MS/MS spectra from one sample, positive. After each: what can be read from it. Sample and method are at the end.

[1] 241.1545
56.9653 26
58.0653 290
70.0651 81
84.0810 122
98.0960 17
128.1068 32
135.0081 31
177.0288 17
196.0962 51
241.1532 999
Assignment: By mass alone: 128.1068 C7H14NO+, 98.0960 C6H12N+, 84.0810 C5H10N+, 70.0651 C4H8N+, 58.0653 C3H8N+. Commonly read as 84.0810 (lysine or pipecolate immonium), 70.0651 (proline immonium), though other structures fit. No formula scored well. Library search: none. Retention 625 s.

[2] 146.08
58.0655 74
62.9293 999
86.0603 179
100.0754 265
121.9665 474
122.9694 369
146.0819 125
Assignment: By mass alone: 100.0754 C5H10NO+, 86.0603 C4H8NO+, 58.0655 C3H8N+. No formula scored well. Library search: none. Retention 627 s.

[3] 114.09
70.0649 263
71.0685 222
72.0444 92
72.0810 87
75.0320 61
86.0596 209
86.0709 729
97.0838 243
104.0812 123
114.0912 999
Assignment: By mass alone: 86.0709 C3H8N3+, 86.0596 C4H8NO+, 72.0810 C4H10N+, 72.0444 C3H6NO+, 70.0649 C4H8N+. Commonly read as 70.0649 (proline immonium), though other structures fit. No formula scored well. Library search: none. Retention 629 s.

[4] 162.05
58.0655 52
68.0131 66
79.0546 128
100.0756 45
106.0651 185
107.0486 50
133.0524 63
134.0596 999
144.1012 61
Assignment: No formula scored well. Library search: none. Retention 630 s.

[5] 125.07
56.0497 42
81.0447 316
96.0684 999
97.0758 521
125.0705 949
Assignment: By mass alone: 97.0758 C5H9N2+, 81.0447 C4H5N2+. No formula scored well. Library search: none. Retention 630 s.

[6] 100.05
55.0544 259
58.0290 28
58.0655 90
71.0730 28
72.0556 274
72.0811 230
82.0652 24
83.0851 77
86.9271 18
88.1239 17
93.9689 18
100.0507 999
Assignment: By mass alone: 72.0556 C2H6N3+, 58.0290 C2H4NO+. No formula scored well. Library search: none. Retention 630 s.

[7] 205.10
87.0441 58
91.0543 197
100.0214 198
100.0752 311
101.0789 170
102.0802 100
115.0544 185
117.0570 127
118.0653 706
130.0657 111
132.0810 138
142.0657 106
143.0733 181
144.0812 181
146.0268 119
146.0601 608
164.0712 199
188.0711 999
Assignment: By mass alone: 115.0544 C9H7+, 100.0752 C5H10NO+, 91.0543 C7H7+, 87.0441 C4H7O2+. Commonly read as 91.0543 (benzyl or tropylium), though other structures fit. No formula scored well. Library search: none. Retention 631 s.

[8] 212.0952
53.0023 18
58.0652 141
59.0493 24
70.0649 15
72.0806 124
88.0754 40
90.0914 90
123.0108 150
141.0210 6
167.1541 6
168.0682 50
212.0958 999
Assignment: By mass alone: 90.0914 C4H12NO+, 88.0754 C4H10NO+, 72.0806 C4H10N+, 70.0649 C4H8N+, 59.0493 C3H7O+, 58.0652 C3H8N+. No formula scored well. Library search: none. Retention 633 s.

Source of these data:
Source: Homo sapiens
Acquired on: Q Exactive
Run details: material: urine; extract: chloroform/methanol/water (1:3:1); method: pHILIC, Q Exactive, positive mode MS/MS; clinical group: resistant hypertension patients; smoking: NonSmoker
Data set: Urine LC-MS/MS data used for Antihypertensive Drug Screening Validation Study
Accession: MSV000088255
